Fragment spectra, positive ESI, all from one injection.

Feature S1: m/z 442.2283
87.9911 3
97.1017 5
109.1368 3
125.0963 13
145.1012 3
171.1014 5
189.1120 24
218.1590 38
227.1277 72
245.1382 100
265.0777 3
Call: A weak lead: MGMG 9:1;O2, C18H32O11, [M+NH4]+. It comes off at 248 s.
Assigned peaks: 245.1382 = C12H21O5+; 227.1277 = C12H19O4+; 189.1120 = C9H17O4+; 171.1014 = C9H15O3+; 125.0963 = C8H13O+; 97.1017 = C7H13+

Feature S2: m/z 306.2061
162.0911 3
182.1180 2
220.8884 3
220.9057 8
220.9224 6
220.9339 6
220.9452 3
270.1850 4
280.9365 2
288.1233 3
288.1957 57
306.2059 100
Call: Likely formula C18H27NO3 ([M+H]+, ion C18H28NO3+). It comes off at 253 s.
Ranked candidates for C18H27NO3 [M+H]+: COc1cc2c(cc1O)CCN1CC(CC(C)C)C(O)CC21 0.11; CC(C)CC1CN2CCc3cc(O)c(CO)cc3C2CC1O 0.07; CC(=O)C1=C2C3CC(O)C4CCCN(CC1)C24CC(C)C3O 0.06; CC(C)CC1CN2CCc3cc(CO)c(O)cc3C2CC1O 0.06; something else 0.70
Assigned peaks: 306.2059 = C18H28NO3+ (precursor); 288.1957 = C18H26NO2+ (loss of H2O); 270.1850 = C18H24NO+ (loss of 2 H2O); 162.0911 = C10H12NO+

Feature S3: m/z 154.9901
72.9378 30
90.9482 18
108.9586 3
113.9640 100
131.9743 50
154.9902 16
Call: Likely inorganic or metal-containing ion. It comes off at 253 s.

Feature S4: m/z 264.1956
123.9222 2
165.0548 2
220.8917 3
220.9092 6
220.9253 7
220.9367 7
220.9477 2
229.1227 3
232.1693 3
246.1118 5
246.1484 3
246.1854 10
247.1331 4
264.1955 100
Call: Tentative composition C16H26NO2+. It comes off at 254 s.

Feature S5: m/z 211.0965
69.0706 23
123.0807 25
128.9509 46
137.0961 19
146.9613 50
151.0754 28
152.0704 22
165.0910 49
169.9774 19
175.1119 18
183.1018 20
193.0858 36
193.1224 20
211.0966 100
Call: Ion formula C11H15O4+; adduct and structure open. It comes off at 254 s.
Assigned peaks: 211.0966 = C11H15O4+ (precursor); 193.0858 = C11H13O3+ (loss of H2O); 183.1018 = C10H15O3+ (loss of CO); 165.0910 = C10H13O2+ (loss of CH2O2); 151.0754 = C9H11O2+ (loss of C2H4O2); 137.0961 = C9H13O+ (loss of C2H2O3); 123.0807 = C8H11O+ (loss of C3H4O3); 69.0706 = C5H9+

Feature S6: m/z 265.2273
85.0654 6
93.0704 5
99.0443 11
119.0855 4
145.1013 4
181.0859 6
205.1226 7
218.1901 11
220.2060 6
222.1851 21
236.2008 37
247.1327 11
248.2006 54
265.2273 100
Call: Tentative composition C16H29N2O+. It comes off at 257 s.
Assigned peaks: 265.2273 = C16H29N2O+ (precursor); 248.2006 = C16H26NO+ (loss of NH3); 236.2008 = C15H26NO+ (loss of CH3N); 222.1851 = C14H24NO+ (loss of C2H5N); 220.2060 = C15H26N+ (loss of CH3NO); 218.1901 = C15H24N+ (loss of CH5NO); 145.1013 = C11H13+; 119.0855 = C9H11+; 93.0704 = C7H9+; 85.0654 = C5H9O+

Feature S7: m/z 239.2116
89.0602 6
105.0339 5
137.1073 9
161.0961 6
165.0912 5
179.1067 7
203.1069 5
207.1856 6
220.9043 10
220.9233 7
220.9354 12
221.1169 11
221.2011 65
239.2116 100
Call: Likely formula C14H26N2O ([M+H]+, ion C14H27N2O+). A better scan would help confirm this. It comes off at 257 s.
Assigned peaks: 239.2116 = C14H27N2O+ (precursor); 221.2011 = C14H25N2+ (loss of H2O); 207.1856 = C13H23N2+ (loss of CH4O); 137.1073 = C8H13N2+; 105.0339 = C7H5O+

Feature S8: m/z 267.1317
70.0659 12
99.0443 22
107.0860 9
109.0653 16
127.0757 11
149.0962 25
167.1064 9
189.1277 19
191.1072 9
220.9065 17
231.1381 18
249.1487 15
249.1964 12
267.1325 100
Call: Likely formula C11H20N2O4 ([M+Na]+, ion C11H20N2NaO4+). Another ion of the same compound would help confirm this. It comes off at 259 s.
Assigned peaks: 267.1325 = C11H20N2NaO4+ (precursor); 167.1064 = C10H15O2+; 149.0962 = C10H13O+; 127.0757 = C7H11O2+; 109.0653 = C7H9O+; 107.0860 = C8H11+; 99.0443 = C5H7O2+; 70.0659 = C4H8N+

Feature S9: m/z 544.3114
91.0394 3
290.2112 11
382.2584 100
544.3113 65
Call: Tentative composition C27H46NO10+. It comes off at 259 s.
Assigned peaks: 544.3113 = C27H46NO10+ (precursor); 382.2584 = C21H36NO5+; 290.2112 = C18H28NO2+

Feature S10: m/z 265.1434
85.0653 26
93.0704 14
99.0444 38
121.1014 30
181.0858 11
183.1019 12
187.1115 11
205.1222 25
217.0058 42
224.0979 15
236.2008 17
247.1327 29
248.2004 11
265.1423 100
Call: Ion formula C15H21O4+; adduct and structure open. It comes off at 260 s.
Assigned peaks: 265.1423 = C15H21O4+ (precursor); 247.1327 = C15H19O3+ (loss of H2O); 205.1222 = C13H17O2+ (loss of C2H4O2); 187.1115 = C13H15O+ (loss of C2H6O3); 183.1019 = C10H15O3+ (loss of C5H6O); 181.0858 = C10H13O3+ (loss of C5H8O); 121.1014 = C9H13+; 99.0444 = C5H7O2+; 93.0704 = C7H9+; 85.0653 = C5H9O+

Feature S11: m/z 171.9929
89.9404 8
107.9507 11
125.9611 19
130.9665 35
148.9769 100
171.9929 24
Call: Likely inorganic or metal-containing ion. It comes off at 260 s.

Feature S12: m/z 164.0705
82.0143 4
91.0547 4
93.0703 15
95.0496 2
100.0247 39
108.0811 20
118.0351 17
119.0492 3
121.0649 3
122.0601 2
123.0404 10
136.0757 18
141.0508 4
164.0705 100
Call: Ion formula C9H10NO2+; adduct and structure open. A better scan would help confirm this. It comes off at 261 s.

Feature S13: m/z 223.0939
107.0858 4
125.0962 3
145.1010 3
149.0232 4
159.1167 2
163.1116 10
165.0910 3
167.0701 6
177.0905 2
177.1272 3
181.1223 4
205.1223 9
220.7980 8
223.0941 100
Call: Ion formula C10H16NaO4+; adduct and structure open. A better scan would help confirm this. It comes off at 264 s.

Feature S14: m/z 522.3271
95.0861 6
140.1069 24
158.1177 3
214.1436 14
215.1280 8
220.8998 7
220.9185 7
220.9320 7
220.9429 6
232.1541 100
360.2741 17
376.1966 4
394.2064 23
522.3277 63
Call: Likely formula C25H47NO10 ([M+H]+, ion C25H48NO10+). It comes off at 267 s.
Assigned peaks: 522.3277 = C25H48NO10+ (precursor); 360.2741 = C19H38NO5+; 232.1541 = C11H22NO4+; 215.1280 = C11H19O4+; 214.1436 = C11H20NO3+; 140.1069 = C8H14NO+; 95.0861 = C7H11+

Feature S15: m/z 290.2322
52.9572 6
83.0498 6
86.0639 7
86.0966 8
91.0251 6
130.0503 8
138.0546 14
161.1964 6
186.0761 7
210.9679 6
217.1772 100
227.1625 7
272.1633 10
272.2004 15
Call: Tentative composition C15H32NO4+. A better scan would help confirm this. It comes off at 267 s.

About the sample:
Source given for the study: environmental samples
Study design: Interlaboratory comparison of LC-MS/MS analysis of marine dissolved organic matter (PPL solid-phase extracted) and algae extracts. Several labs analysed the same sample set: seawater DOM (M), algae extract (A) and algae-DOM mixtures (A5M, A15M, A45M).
Method: laboratory 8
Extract: PPL solid-phase extraction
Material: algae extract
Project: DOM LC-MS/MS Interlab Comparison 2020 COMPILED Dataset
